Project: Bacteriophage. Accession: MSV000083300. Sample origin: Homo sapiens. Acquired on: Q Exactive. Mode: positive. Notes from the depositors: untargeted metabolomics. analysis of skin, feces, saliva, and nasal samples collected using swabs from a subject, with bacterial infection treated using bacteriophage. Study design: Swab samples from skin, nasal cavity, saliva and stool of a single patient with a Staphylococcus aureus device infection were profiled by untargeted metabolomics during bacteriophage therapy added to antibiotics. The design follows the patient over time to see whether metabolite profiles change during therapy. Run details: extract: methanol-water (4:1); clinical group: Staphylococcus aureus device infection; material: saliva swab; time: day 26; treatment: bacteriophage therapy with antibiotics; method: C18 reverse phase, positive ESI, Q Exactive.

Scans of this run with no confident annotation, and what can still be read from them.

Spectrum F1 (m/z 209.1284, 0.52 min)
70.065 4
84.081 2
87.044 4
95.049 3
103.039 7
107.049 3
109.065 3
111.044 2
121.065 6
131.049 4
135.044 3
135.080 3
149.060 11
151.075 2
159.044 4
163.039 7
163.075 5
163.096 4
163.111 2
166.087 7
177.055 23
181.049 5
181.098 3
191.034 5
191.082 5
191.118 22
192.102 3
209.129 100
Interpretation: The ion is C11H17N2O2+. Confidence 0.93.
Peak formulas, by exact mass: m/z 70.065 C4H8N+ loss of C7H9NO2; m/z 84.081 C5H10N+ loss of C6H7NO2; m/z 87.044 C4H7O2+ loss of C7H10N2; m/z 95.049 C6H7O+ loss of C5H10N2O; m/z 107.049 C7H7O+ loss of C4H10N2O; m/z 109.065 C7H9O+ loss of C4H8N2O; m/z 111.044 C6H7O2+ loss of C5H10N2; m/z 121.065 C8H9O+ loss of C3H8N2O; m/z 131.049 C9H7O+ loss of C2H10N2O; m/z 135.044 C8H7O2+ loss of C3H10N2; m/z 135.080 C9H11O+ loss of C2H6N2O; m/z 149.060 C9H9O2+ loss of C2H8N2; m/z 151.075 C9H11O2+ loss of C2H6N2; m/z 163.075 C10H11O2+ loss of CH6N2; m/z 166.087 C9H12NO2+ loss of C2H5N; m/z 181.098 C9H13N2O2+ loss of C2H4; m/z 191.118 C11H15N2O+ loss of H2O; m/z 192.102 C11H14NO2+ loss of NH3; m/z 209.129 precursor

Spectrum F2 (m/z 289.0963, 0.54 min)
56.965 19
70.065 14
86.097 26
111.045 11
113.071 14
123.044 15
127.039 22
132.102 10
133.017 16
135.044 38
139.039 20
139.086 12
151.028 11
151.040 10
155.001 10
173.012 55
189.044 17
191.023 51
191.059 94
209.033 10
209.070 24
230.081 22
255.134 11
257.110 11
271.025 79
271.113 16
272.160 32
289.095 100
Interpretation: Fragments with one fitting formula: 139.086 C7H11N2O+, 139.039 C7H7O3+, 132.102 C6H14NO2+, 127.039 C6H7O3+, 123.044 C7H7O2+, 113.071 C5H9N2O+, 111.045 C6H7O2+, 86.097 C5H12N+, 70.065 C4H8N+. Often a marker: 86.097 (leucine or isoleucine immonium); isomers are possible.

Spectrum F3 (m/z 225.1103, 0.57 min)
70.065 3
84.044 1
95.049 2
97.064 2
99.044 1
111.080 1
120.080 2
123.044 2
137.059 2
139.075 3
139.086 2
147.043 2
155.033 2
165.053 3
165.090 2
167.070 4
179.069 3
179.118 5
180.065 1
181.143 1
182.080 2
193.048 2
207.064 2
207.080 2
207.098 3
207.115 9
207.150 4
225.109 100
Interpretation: Mass differences fit C2H6O to 179.069, C2H4O2 to 165.090. Fragments with one fitting formula: 123.044 C7H7O2+, 120.080 C8H10N+, 111.080 C7H11O+, 99.044 C5H7O2+, 70.065 C4H8N+. Often a marker: 120.080 (phenylalanine immonium), 70.065 (proline immonium); isomers are possible.

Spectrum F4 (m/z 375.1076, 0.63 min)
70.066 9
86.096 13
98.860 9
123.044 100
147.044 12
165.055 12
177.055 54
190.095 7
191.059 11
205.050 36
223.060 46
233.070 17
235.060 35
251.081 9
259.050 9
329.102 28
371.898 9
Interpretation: Mass differences fit CH2O2 to 329.102. Fragments with one fitting formula: 123.044 C7H7O2+, 86.096 C5H12N+, 70.066 C4H8N+.

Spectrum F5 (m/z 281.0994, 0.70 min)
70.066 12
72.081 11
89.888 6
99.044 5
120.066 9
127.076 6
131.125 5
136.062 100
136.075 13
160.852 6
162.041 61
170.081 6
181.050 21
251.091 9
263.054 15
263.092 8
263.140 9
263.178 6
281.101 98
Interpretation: Tentative formulas, best first: C10H13N6O4+ 0.86. The first would be C10H12N6O4 as [M+H]+. If C10H13N6O4+: assigned ions: 162.041 C6H4N5O+, 136.062 C5H6N5+, 120.066 C4H10NO3+, 99.044 C5H7O2+, 72.081 C4H10N+, 70.066 C4H8N+.

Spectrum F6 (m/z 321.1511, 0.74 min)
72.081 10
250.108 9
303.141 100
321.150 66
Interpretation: Ion formula probably C12H26NaO8+. A better scan would help confirm this. Confidence 0.90.
Peak formulas, by exact mass: m/z 303.141 C12H24NaO7+ loss of H2O; m/z 321.150 precursor

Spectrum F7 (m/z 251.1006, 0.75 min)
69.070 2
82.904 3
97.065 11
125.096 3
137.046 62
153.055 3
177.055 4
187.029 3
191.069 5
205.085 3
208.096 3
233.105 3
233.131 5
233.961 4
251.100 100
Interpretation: Ion formula probably C10H16N2NaO4+. This ion alone may not settle the call.

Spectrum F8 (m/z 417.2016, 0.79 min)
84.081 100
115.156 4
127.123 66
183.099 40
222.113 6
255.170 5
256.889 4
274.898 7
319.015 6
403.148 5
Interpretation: Fragments with one fitting formula: 127.123 C7H15N2+, 84.081 C5H10N+. Often a marker: 84.081 (lysine or pipecolate immonium); isomers are possible.
